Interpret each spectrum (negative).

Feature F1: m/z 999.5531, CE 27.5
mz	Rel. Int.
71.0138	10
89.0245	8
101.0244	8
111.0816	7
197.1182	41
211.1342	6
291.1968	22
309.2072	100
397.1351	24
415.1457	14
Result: Small ions: 111.0816 C7H11O-, 101.0244 C4H5O3-, 89.0245 C3H5O3-, 71.0138 C3H3O2-.

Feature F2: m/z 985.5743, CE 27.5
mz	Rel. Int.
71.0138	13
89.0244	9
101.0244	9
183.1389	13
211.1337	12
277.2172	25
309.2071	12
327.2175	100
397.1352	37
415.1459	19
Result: Small ions: 101.0244 C4H5O3-, 89.0244 C3H5O3-, 71.0138 C3H3O2-.

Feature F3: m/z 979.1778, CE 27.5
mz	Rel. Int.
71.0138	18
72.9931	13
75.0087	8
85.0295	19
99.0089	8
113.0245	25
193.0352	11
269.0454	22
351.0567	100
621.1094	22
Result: Small ions: 113.0245 C5H5O3-, 99.0089 C4H3O3-, 85.0295 C4H5O2-, 75.0087 C2H3O3-, 72.9931 C2HO3-, 71.0138 C3H3O2-. Possible markers: 113.0245 (hexuronic acid or hexose fragment).

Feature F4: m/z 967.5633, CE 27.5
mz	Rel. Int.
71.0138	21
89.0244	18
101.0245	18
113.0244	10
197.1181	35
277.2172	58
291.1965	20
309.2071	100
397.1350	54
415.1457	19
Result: Small ions: 113.0244 C5H5O3-, 101.0245 C4H5O3-, 89.0244 C3H5O3-, 71.0138 C3H3O2-. Possible markers: 89.0244 (lactate).

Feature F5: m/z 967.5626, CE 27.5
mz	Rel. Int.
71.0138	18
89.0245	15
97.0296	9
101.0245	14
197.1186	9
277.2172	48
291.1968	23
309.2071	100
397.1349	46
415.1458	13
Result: Small ions: 101.0245 C4H5O3-, 97.0296 C5H5O2-, 89.0245 C3H5O3-, 71.0138 C3H3O2-. Possible markers: 89.0245 (lactate).

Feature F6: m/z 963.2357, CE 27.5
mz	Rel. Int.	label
72.9931	53	C2HO3-
123.0453	19	C7H7O2-
133.0296	14	C8H5O2-
135.0453	79	C8H7O2-
161.0245	30	C9H5O3-
179.0350	46	C9H7O4-
197.0455	73	C9H9O5-
489.1403	100	C24H25O11-
490.1428	10
651.1716	38	C33H31O14-
Result: Tentative composition C50H43O20-.

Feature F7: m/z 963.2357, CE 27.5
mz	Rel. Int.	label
72.9931	53	C2HO3-
123.0453	19	C7H7O2-
133.0296	14	C8H5O2-
135.0453	79	C8H7O2-
161.0245	30	C9H5O3-
179.0350	46	C9H7O4-
197.0455	73	C9H9O5-
489.1403	100	C24H25O11-
490.1428	10
651.1716	38	C33H31O14-
Result: Tentative composition C50H43O20-.

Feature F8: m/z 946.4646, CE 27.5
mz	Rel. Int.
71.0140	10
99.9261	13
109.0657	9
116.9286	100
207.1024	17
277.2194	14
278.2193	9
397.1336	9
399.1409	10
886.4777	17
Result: Small ions: 109.0657 C7H9O-, 71.0140 C3H3O2-.

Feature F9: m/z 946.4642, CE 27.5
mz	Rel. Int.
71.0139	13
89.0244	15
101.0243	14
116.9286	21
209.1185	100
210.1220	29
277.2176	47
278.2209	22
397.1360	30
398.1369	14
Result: Small ions: 101.0243 C4H5O3-, 89.0244 C3H5O3-, 71.0139 C3H3O2-. Possible markers: 89.0244 (lactate).

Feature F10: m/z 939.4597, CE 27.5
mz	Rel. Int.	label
71.0138	79	C3H3O2-
73.0294	27	C3H5O2-
85.0295	51	C4H5O2-
101.0244	66	C4H5O3-
113.0244	39	C5H5O3-
731.4377	72	C41H63O11-
749.4482	100	C41H65O12-
791.4591	79	C43H67O13-
809.4693	70	C43H69O14-
851.4799	24	C45H71O15- (C2O4 lost)
Result: Tentative composition C47H71O19-.

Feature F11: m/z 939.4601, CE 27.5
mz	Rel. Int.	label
71.0138	58	C3H3O2-
73.0295	20	C3H5O2-
85.0295	40	C4H5O2-
101.0245	36	C4H5O3-
113.0246	37	C5H5O3-
749.4474	50
767.4574	39
791.4587	31	C43H67O13-
809.4698	100	C43H69O14-
810.4703	27
Result: Tentative composition C47H71O19-.

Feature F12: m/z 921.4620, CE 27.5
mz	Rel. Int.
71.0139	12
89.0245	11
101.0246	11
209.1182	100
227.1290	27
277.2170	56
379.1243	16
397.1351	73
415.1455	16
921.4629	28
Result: Small ions: 101.0246 C4H5O3-, 89.0245 C3H5O3-, 71.0139 C3H3O2-.

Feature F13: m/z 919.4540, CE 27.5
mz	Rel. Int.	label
71.0139	50	C3H3O2-
73.0295	22	C3H5O2-
83.0139	10	C4H3O2-
85.0295	30	C4H5O2-
101.0244	46	C4H5O3-
113.0244	26	C5H5O3-
161.0456	20	C6H9O5-
373.2230	63	C19H33O7-
415.2336	100	C21H35O8-
416.2374	12
Result: Tentative composition C44H71O20-.

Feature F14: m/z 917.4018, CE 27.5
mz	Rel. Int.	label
71.0138	100	C3H3O2-
73.0295	69	C3H5O2-
83.0139	28	C4H3O2-
85.0295	31	C4H5O2-
89.0244	29	C3H5O3-
101.0245	93	C4H5O3-
113.0245	52	C5H5O3-
161.0456	34	C6H9O5-
373.2231	36	C19H33O7-
415.2337	40	C21H35O8-
Result: Tentatively Thevetin A, COC1C(O)C(OC2CCC3(C=O)C(CCC4C3CCC3(C)C(C5=CC(=O)OC5)CCC43O)C2)OC(C)C1OC1OC(COC2OC(CO)C(O)C(O)C2O)C(O)C(O)C1O or a related isomer (C42H64O19, [M+HCOO]-). Likely class: Steroids and steroid derivatives.

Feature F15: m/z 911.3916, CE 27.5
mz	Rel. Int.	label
71.0138	48	C3H3O2-
87.0088	95	C3H3O3-
101.0244	44	C4H5O3-
113.0245	81	C5H5O3-
137.0244	45	C7H5O3-
137.0972	100	C9H13O-
207.1390	41	C13H19O2-
267.1597	54
413.2182	50	C21H33O8-
435.0934	74	C20H19O11-
Result: Tentative composition C44H63O20-.

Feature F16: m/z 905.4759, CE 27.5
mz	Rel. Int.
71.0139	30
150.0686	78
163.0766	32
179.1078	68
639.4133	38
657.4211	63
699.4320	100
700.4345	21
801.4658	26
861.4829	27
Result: Small ions: 71.0139 C3H3O2-.

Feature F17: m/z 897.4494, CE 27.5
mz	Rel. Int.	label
71.0138	18	C3H3O2-
73.0295	8	C3H5O2-
85.0297	7	C4H5O2-
101.0245	23	C4H5O3-
113.0245	8	C5H5O3-
487.3427	100	C30H47O5-
488.3463	18
605.4047	31
606.4068	8
649.3936	9
Result: Likely formula C45H70O18 ([M-H]-, ion C45H69O18-).

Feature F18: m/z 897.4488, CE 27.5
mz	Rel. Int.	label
71.0138	8	C3H3O2-
73.0295	6	C3H5O2-
101.0245	16	C4H5O3-
135.0454	3
161.0246	5	C9H5O3-
203.0562	4
469.3325	10	C30H45O4-
487.3428	100	C30H47O5-
488.3466	18
529.3538	5	C32H49O6-
Result: Likely formula C45H70O18 ([M-H]-, ion C45H69O18-).

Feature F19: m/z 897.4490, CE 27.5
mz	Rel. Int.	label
71.0139	8	C3H3O2-
73.0296	5	C3H5O2-
101.0244	16	C4H5O3-
113.0242	7	C5H5O3-
135.0455	8	C8H7O2-
161.0248	8	C9H5O3-
283.0612	6	C16H11O5-
469.3324	11	C30H45O4-
487.3428	100	C30H47O5-
488.3462	16
Result: Likely formula C45H70O18 ([M-H]-, ion C45H69O18-).

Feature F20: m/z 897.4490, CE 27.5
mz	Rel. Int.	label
71.0139	8	C3H3O2-
73.0296	5	C3H5O2-
101.0244	16	C4H5O3-
113.0242	7	C5H5O3-
135.0455	8	C8H7O2-
161.0248	8	C9H5O3-
283.0612	6	C16H11O5-
469.3324	11	C30H45O4-
487.3428	100	C30H47O5-
488.3462	16
Result: Likely formula C45H70O18 ([M-H]-, ion C45H69O18-).

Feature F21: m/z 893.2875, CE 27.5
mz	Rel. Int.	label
72.9931	9	C2HO3-
133.0296	27	C8H5O2-
135.0453	25	C8H7O2-
145.0295	7	C9H5O2-
161.0245	100	C9H5O3-
179.0350	15	C9H7O4-
197.0455	11	C9H9O5-
359.0772	22	C18H15O8-
387.1665	10	C18H27O9-
893.2881	10	C45H49O19- (precursor)
Result: Tentative composition C45H49O19-.

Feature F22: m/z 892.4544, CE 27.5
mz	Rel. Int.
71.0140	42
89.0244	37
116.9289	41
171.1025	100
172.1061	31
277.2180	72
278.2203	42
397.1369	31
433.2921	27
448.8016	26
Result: Small ions: 89.0244 C3H5O3-, 71.0140 C3H3O2-. Possible markers: 89.0244 (lactate).

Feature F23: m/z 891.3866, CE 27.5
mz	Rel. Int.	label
71.0138	19	C3H3O2-
73.0295	29	C3H5O2-
83.0138	8	C4H3O2-
89.0245	5	C3H5O3-
101.0244	19	C4H5O3-
113.0245	6	C5H5O3-
167.1078	20	C10H15O2-
347.1703	5
389.1815	100	C18H29O9-
390.1843	9
Result: Tentative composition C41H63O21-.

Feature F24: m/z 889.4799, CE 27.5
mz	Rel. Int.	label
150.0686	100	C9H10O2-•
163.0766	33	C10H11O2-
164.0841	24	C10H12O2-•
177.0922	19	C11H13O2-
179.1077	73	C11H15O2-
623.4159	45
641.4266	75	C35H61O10-
683.4374	87	C37H63O11-
684.4399	21
785.4669	26
Result: Tentative composition C44H73O18-.

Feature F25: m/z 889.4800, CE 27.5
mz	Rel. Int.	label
71.0139	16	C3H3O2-
89.0244	13	C3H5O3-
101.0246	11	C4H5O3-
113.0245	7	C5H5O3-
171.1027	100	C9H15O3-
235.0822	6	C9H15O7-
277.2171	50	C18H29O2-
379.1245	14	C15H23O11-
397.1350	41	C15H25O12-
415.1461	8	C15H27O13-
Result: Tentative composition C44H73O18-.

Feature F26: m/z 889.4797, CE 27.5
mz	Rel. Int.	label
71.0138	18	C3H3O2-
89.0245	14	C3H5O3-
101.0245	13	C4H5O3-
113.0245	8	C5H5O3-
125.0243	8	C6H5O3-
171.1027	100	C9H15O3-
277.2171	71	C18H29O2-
379.1241	17
397.1349	47	C15H25O12-
415.1458	10	C15H27O13-
Result: Tentative composition C44H73O18-.

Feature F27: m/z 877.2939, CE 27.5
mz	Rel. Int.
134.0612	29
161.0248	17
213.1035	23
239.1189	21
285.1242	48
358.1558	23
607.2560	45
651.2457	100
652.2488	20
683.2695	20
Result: Small ions: 134.0612 C8H8NO-.

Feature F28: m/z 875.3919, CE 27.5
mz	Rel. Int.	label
71.0138	90	C3H3O2-
73.0295	83	C3H5O2-
83.0139	23	C4H3O2-
85.0295	23	C4H5O2-
89.0246	25	C3H5O3-
101.0244	100	C4H5O3-
113.0245	45	C5H5O3-
161.0454	33	C6H9O5-
371.2077	36	C19H31O7-
413.2179	83	C21H33O8-
Result: Tentative composition C41H63O20-.

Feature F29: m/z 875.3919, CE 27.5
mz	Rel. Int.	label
71.0138	100	C3H3O2-
73.0295	71	C3H5O2-
83.0139	19	C4H3O2-
85.0297	24	C4H5O2-
89.0245	40	C3H5O3-
101.0245	92	C4H5O3-
113.0246	56	C5H5O3-
161.0457	35	C6H9O5-
331.1772	22	C16H27O7-
373.1864	76
Result: Tentative composition C41H63O20-.

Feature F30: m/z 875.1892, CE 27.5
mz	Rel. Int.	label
119.0503	40	C8H7O-
139.0401	68	C7H7O3-
145.0295	42	C9H5O2-
153.0194	26	C7H5O4-
163.0401	45	C9H7O3-
165.0193	86	C8H5O4-
205.0505	26	C11H9O4-
235.0612	25	C12H11O5-
265.0716	44	C13H13O6-
387.0931	100	C16H19O11-
Result: Tentative composition C39H39O23-.

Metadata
Organism listed for the study: Perilla frutescens
Acquired on: Q Exactive
Dataset: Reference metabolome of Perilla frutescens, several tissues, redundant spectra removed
